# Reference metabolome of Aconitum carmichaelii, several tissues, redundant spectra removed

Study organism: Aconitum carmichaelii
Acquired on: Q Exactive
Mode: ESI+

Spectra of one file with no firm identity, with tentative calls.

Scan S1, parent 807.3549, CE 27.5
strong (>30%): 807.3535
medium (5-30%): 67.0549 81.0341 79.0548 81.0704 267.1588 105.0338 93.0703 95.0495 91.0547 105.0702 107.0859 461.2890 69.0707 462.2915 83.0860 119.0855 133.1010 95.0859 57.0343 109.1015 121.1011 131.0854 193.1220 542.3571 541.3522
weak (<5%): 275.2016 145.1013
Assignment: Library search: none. Formula: undetermined. Small ions: 145.1013 C11H13+, 133.1010 C10H13+, 131.0854 C10H11+, 121.1011 C9H13+, 119.0855 C9H11+, 109.1015 C8H13+, 107.0859 C8H11+, 105.0702 C8H9+, 95.0859 C7H11+, 95.0495 C6H7O+, 93.0703 C7H9+, 91.0547 C7H7+, 83.0860 C6H11+, 81.0704 C6H9+, 81.0341 C5H5O+, 79.0548 C6H7+, 67.0549 C5H7+, 57.0343 C3H5O+. Often a marker: 91.0547 (benzyl or tropylium); isomers are possible.

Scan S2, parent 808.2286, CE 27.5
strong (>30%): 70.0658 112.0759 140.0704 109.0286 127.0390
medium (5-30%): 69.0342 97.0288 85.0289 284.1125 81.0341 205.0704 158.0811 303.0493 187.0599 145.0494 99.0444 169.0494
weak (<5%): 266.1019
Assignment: Tentative composition C36H42NO20+. (p = 0.82).
Peak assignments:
303.0493 C15H11O7+
284.1125 C13H18NO6+
266.1019 C13H16NO5+
205.0704 C8H13O6+
187.0599 C8H11O5+
169.0494 C8H9O4+
158.0811 C7H12NO3+
145.0494 C6H9O4+
127.0390 C6H7O3+
109.0286 C6H5O2+
99.0444 C5H7O2+
97.0288 C5H5O2+
85.0289 C4H5O2+
81.0341 C5H5O+
69.0342 C4H5O+

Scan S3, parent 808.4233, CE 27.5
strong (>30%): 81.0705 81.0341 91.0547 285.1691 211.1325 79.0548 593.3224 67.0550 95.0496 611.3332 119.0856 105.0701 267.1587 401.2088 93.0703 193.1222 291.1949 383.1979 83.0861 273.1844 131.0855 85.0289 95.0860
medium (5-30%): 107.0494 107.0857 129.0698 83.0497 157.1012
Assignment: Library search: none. Formula: undetermined. Small ions: 157.1012 C12H13+, 131.0855 C10H11+, 129.0698 C10H9+, 119.0856 C9H11+, 107.0857 C8H11+, 107.0494 C7H7O+, 105.0701 C8H9+, 95.0860 C7H11+, 95.0496 C6H7O+, 93.0703 C7H9+, 91.0547 C7H7+, 85.0289 C4H5O2+, 83.0861 C6H11+, 83.0497 C5H7O+, 81.0705 C6H9+, 81.0341 C5H5O+, 79.0548 C6H7+, 67.0550 C5H7+. Often a marker: 91.0547 (benzyl or tropylium); isomers are possible.

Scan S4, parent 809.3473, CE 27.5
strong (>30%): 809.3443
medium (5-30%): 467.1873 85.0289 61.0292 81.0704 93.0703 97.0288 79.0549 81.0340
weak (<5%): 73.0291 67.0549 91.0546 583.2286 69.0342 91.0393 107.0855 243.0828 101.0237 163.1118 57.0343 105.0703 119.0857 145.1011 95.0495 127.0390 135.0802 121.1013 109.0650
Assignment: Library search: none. Formula: undetermined. Small ions: 163.1118 C11H15O+, 145.1011 C11H13+, 127.0390 C6H7O3+, 121.1013 C9H13+, 119.0857 C9H11+, 109.0650 C7H9O+, 107.0855 C8H11+, 105.0703 C8H9+, 101.0237 C4H5O3+, 97.0288 C5H5O2+, 95.0495 C6H7O+, 93.0703 C7H9+, 91.0546 C7H7+, 91.0393 C3H7O3+, 85.0289 C4H5O2+, 81.0704 C6H9+, 81.0340 C5H5O+, 79.0549 C6H7+, 73.0291 C3H5O2+, 69.0342 C4H5O+, 67.0549 C5H7+, 61.0292 C2H5O2+, 57.0343 C3H5O+. Often a marker: 91.0546 (benzyl or tropylium); isomers are possible.

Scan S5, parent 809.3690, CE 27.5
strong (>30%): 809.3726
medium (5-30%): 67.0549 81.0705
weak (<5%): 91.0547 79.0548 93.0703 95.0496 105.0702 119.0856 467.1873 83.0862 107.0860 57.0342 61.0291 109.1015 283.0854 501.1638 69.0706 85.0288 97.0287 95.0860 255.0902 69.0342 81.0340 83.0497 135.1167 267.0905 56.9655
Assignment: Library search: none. Formula: undetermined. Small ions: 135.1167 C10H15+, 119.0856 C9H11+, 109.1015 C8H13+, 107.0860 C8H11+, 105.0702 C8H9+, 97.0287 C5H5O2+, 95.0860 C7H11+, 95.0496 C6H7O+, 93.0703 C7H9+, 91.0547 C7H7+, 85.0288 C4H5O2+, 83.0862 C6H11+, 83.0497 C5H7O+, 81.0705 C6H9+, 81.0340 C5H5O+, 79.0548 C6H7+, 69.0706 C5H9+, 69.0342 C4H5O+, 67.0549 C5H7+, 61.0291 C2H5O2+, 57.0342 C3H5O+. Often a marker: 91.0547 (benzyl or tropylium); isomers are possible.

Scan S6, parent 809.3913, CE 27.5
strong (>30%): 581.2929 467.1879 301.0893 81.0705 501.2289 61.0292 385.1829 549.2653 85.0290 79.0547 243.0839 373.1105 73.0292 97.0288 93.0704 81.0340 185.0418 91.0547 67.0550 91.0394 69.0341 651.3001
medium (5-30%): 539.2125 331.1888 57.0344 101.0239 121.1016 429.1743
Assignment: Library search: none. Formula: undetermined. Small ions: 121.1016 C9H13+, 101.0239 C4H5O3+, 97.0288 C5H5O2+, 93.0704 C7H9+, 91.0547 C7H7+, 91.0394 C3H7O3+, 85.0290 C4H5O2+, 81.0705 C6H9+, 81.0340 C5H5O+, 79.0547 C6H7+, 73.0292 C3H5O2+, 69.0341 C4H5O+, 67.0550 C5H7+, 61.0292 C2H5O2+. Often a marker: 91.0547 (benzyl or tropylium); isomers are possible.

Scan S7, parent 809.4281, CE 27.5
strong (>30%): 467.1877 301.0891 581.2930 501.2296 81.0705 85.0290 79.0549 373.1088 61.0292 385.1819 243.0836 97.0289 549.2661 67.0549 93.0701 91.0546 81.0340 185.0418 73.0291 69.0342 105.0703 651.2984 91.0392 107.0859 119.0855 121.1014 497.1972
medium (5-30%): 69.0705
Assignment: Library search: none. Formula: undetermined. Small ions: 121.1014 C9H13+, 119.0855 C9H11+, 107.0859 C8H11+, 105.0703 C8H9+, 97.0289 C5H5O2+, 93.0701 C7H9+, 91.0546 C7H7+, 91.0392 C3H7O3+, 85.0290 C4H5O2+, 81.0705 C6H9+, 81.0340 C5H5O+, 79.0549 C6H7+, 73.0291 C3H5O2+, 69.0705 C5H9+, 69.0342 C4H5O+, 67.0549 C5H7+, 61.0292 C2H5O2+. Often a marker: 91.0546 (benzyl or tropylium); isomers are possible.

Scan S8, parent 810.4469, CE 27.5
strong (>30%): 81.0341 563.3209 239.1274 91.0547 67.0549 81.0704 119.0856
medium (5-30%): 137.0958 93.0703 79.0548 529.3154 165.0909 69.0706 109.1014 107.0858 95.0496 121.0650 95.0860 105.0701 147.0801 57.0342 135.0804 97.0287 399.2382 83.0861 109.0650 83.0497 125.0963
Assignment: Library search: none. Formula: undetermined. Small ions: 135.0804 C9H11O+, 125.0963 C8H13O+, 121.0650 C8H9O+, 119.0856 C9H11+, 109.1014 C8H13+, 109.0650 C7H9O+, 107.0858 C8H11+, 105.0701 C8H9+, 97.0287 C5H5O2+, 95.0860 C7H11+, 95.0496 C6H7O+, 93.0703 C7H9+, 91.0547 C7H7+, 83.0861 C6H11+, 83.0497 C5H7O+, 81.0704 C6H9+, 81.0341 C5H5O+, 79.0548 C6H7+, 69.0706 C5H9+, 67.0549 C5H7+, 57.0342 C3H5O+. Often a marker: 91.0547 (benzyl or tropylium); isomers are possible.

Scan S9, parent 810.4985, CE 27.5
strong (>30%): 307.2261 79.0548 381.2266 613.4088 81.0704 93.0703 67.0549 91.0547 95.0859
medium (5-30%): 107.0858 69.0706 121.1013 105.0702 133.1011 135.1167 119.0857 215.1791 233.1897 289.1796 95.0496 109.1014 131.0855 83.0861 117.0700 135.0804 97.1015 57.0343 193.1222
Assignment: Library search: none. Formula: undetermined. Small ions: 135.1167 C10H15+, 135.0804 C9H11O+, 133.1011 C10H13+, 131.0855 C10H11+, 121.1013 C9H13+, 119.0857 C9H11+, 117.0700 C9H9+, 109.1014 C8H13+, 107.0858 C8H11+, 105.0702 C8H9+, 97.1015 C7H13+, 95.0859 C7H11+, 95.0496 C6H7O+, 93.0703 C7H9+, 91.0547 C7H7+, 83.0861 C6H11+, 81.0704 C6H9+, 79.0548 C6H7+, 69.0706 C5H9+, 67.0549 C5H7+, 57.0343 C3H5O+. Often a marker: 91.0547 (benzyl or tropylium); isomers are possible.

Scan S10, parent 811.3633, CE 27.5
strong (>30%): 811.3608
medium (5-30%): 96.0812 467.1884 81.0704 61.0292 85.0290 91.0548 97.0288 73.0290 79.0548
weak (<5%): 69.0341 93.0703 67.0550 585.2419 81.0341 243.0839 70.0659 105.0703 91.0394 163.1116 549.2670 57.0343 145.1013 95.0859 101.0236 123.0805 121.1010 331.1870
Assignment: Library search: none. Formula: undetermined. Small ions: 145.1013 C11H13+, 123.0805 C8H11O+, 121.1010 C9H13+, 105.0703 C8H9+, 101.0236 C4H5O3+, 97.0288 C5H5O2+, 96.0812 C6H10N+, 95.0859 C7H11+, 93.0703 C7H9+, 91.0548 C7H7+, 91.0394 C3H7O3+, 85.0290 C4H5O2+, 81.0704 C6H9+, 81.0341 C5H5O+, 79.0548 C6H7+, 73.0290 C3H5O2+, 70.0659 C4H8N+, 69.0341 C4H5O+, 67.0550 C5H7+, 61.0292 C2H5O2+, 57.0343 C3H5O+. Often a marker: 91.0548 (benzyl or tropylium), 70.0659 (proline immonium); isomers are possible.

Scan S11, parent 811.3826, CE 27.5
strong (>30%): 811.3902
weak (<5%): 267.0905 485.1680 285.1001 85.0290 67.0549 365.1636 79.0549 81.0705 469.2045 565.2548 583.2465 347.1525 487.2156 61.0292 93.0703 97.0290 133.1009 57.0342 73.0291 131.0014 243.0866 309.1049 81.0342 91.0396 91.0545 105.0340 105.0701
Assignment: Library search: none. Formula: undetermined. Small ions: 133.1009 C10H13+, 105.0701 C8H9+, 97.0290 C5H5O2+, 93.0703 C7H9+, 91.0545 C7H7+, 91.0396 C3H7O3+, 85.0290 C4H5O2+, 81.0705 C6H9+, 81.0342 C5H5O+, 79.0549 C6H7+, 73.0291 C3H5O2+, 67.0549 C5H7+, 61.0292 C2H5O2+, 57.0342 C3H5O+. Often a marker: 91.0545 (benzyl or tropylium); isomers are possible.

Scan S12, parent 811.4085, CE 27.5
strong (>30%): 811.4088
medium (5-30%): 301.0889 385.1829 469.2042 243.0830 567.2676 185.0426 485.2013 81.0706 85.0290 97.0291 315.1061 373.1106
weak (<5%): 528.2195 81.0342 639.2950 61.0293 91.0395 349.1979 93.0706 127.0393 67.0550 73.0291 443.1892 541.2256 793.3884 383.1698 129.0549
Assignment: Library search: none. Formula: undetermined. Small ions: 129.0549 C6H9O3+, 127.0393 C6H7O3+, 97.0291 C5H5O2+, 93.0706 C7H9+, 91.0395 C3H7O3+, 85.0290 C4H5O2+, 81.0706 C6H9+, 81.0342 C5H5O+, 73.0291 C3H5O2+, 67.0550 C5H7+.

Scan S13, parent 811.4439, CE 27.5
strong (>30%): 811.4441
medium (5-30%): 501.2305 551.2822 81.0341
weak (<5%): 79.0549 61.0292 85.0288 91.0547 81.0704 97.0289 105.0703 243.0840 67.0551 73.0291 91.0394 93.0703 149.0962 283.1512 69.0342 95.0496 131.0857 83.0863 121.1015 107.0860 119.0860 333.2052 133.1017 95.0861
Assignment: Tentative composition C40H68NaO15+. (p = 0.56).
Peak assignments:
811.4441 precursor
551.2822 C27H44NaO10+
501.2305 C22H38NaO11+
283.1512 C13H24NaO5+
243.0840 C9H16NaO6+
149.0962 C10H13O+
133.1017 C10H13+
131.0857 C10H11+
121.1015 C9H13+
119.0860 C9H11+
107.0860 C8H11+
105.0703 C8H9+
97.0289 C5H5O2+
95.0861 C7H11+
95.0496 C6H7O+
93.0703 C7H9+
91.0547 C7H7+
91.0394 C3H7O3+
85.0288 C4H5O2+
83.0863 C6H11+
81.0704 C6H9+
81.0341 C5H5O+
79.0549 C6H7+
73.0291 C3H5O2+
69.0342 C4H5O+
67.0551 C5H7+
61.0292 C2H5O2+

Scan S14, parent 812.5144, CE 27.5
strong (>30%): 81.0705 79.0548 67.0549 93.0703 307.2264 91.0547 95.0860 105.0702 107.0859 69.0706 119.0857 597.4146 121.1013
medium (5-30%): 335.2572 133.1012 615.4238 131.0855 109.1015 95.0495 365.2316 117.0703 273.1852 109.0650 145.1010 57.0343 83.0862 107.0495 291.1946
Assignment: Tentative composition C43H74NO13+. (p = 0.56).
Peak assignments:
615.4238 C37H59O7+
365.2316 C21H33O5+
335.2572 C21H35O3+
307.2264 C19H31O3+
291.1946 C18H27O3+
273.1852 C18H25O2+
145.1010 C11H13+
133.1012 C10H13+
131.0855 C10H11+
121.1013 C9H13+
119.0857 C9H11+
117.0703 C9H9+
109.1015 C8H13+
109.0650 C7H9O+
107.0859 C8H11+
107.0495 C7H7O+
105.0702 C8H9+
95.0860 C7H11+
95.0495 C6H7O+
93.0703 C7H9+
91.0547 C7H7+
83.0862 C6H11+
81.0705 C6H9+
79.0548 C6H7+
69.0706 C5H9+
67.0549 C5H7+
57.0343 C3H5O+

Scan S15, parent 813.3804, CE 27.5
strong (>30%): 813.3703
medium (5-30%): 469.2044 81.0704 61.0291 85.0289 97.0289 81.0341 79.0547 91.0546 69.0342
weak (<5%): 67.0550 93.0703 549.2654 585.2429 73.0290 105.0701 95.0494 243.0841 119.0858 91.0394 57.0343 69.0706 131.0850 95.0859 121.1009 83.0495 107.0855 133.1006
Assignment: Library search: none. Formula: undetermined. Small ions: 133.1006 C10H13+, 131.0850 C10H11+, 121.1009 C9H13+, 119.0858 C9H11+, 107.0855 C8H11+, 105.0701 C8H9+, 97.0289 C5H5O2+, 95.0859 C7H11+, 95.0494 C6H7O+, 93.0703 C7H9+, 91.0546 C7H7+, 91.0394 C3H7O3+, 85.0289 C4H5O2+, 83.0495 C5H7O+, 81.0704 C6H9+, 81.0341 C5H5O+, 79.0547 C6H7+, 73.0290 C3H5O2+, 69.0706 C5H9+, 69.0342 C4H5O+, 67.0550 C5H7+, 61.0291 C2H5O2+. Often a marker: 91.0546 (benzyl or tropylium); isomers are possible.

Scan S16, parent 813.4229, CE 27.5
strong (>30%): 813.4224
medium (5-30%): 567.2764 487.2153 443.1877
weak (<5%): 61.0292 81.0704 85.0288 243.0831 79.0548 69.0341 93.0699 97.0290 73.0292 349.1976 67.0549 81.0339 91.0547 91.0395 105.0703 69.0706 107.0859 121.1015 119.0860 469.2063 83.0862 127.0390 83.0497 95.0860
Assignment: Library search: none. Formula: undetermined. Small ions: 127.0390 C6H7O3+, 121.1015 C9H13+, 119.0860 C9H11+, 107.0859 C8H11+, 105.0703 C8H9+, 97.0290 C5H5O2+, 95.0860 C7H11+, 93.0699 C7H9+, 91.0547 C7H7+, 91.0395 C3H7O3+, 85.0288 C4H5O2+, 83.0862 C6H11+, 83.0497 C5H7O+, 81.0704 C6H9+, 81.0339 C5H5O+, 79.0548 C6H7+, 73.0292 C3H5O2+, 69.0706 C5H9+, 69.0341 C4H5O+, 67.0549 C5H7+. Often a marker: 91.0547 (benzyl or tropylium); isomers are possible.

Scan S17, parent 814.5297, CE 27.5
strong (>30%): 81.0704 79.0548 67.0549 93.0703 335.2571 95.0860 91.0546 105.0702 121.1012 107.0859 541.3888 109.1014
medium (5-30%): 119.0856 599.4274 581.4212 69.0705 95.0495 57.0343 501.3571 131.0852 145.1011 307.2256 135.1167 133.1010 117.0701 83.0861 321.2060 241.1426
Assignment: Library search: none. Formula: undetermined. Small ions: 145.1011 C11H13+, 135.1167 C10H15+, 133.1010 C10H13+, 131.0852 C10H11+, 121.1012 C9H13+, 119.0856 C9H11+, 117.0701 C9H9+, 109.1014 C8H13+, 107.0859 C8H11+, 105.0702 C8H9+, 95.0860 C7H11+, 95.0495 C6H7O+, 93.0703 C7H9+, 91.0546 C7H7+, 83.0861 C6H11+, 81.0704 C6H9+, 79.0548 C6H7+, 69.0705 C5H9+, 67.0549 C5H7+. Often a marker: 91.0546 (benzyl or tropylium); isomers are possible.

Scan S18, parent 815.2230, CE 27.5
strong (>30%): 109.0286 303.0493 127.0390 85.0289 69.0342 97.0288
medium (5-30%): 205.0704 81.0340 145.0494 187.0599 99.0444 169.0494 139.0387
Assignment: [M+H]+ of C35H42O22; a weak lead is CC(=O)OC1C(OC2C(Oc3c(-c4ccc(O)c(O)c4)oc4cc(OC5OC(C)C(O)C(O)C5O)cc(O)c4c3=O)OC(CO)C(O)C2O)OC(CO)C(O)C1O or something close to it. (p = 0.52).
Peak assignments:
303.0493 C15H11O7+
205.0704 C8H13O6+
187.0599 C8H11O5+
169.0494 C8H9O4+
145.0494 C6H9O4+
139.0387 C7H7O3+
127.0390 C6H7O3+
109.0286 C6H5O2+
99.0444 C5H7O2+
97.0288 C5H5O2+
85.0289 C4H5O2+
81.0340 C5H5O+
69.0342 C4H5O+
Chance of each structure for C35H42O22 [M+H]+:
31% CC(=O)OC1C(OC2C(Oc3c(-c4ccc(O)c(O)c4)oc4cc(OC5OC(C)C(O)C(O)C5O)cc(O)c4c3=O)OC(CO)C(O)C2O)OC(CO)C(O)C1O
69% none of these

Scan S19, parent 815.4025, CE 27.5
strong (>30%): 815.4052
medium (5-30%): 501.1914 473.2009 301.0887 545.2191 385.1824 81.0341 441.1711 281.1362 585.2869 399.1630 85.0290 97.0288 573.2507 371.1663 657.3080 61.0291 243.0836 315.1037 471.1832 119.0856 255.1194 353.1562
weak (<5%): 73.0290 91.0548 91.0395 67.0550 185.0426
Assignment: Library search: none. Formula: undetermined. Small ions: 119.0856 C9H11+, 97.0288 C5H5O2+, 91.0548 C7H7+, 91.0395 C3H7O3+, 85.0290 C4H5O2+, 81.0341 C5H5O+, 73.0290 C3H5O2+, 67.0550 C5H7+, 61.0291 C2H5O2+. Often a marker: 91.0548 (benzyl or tropylium); isomers are possible.
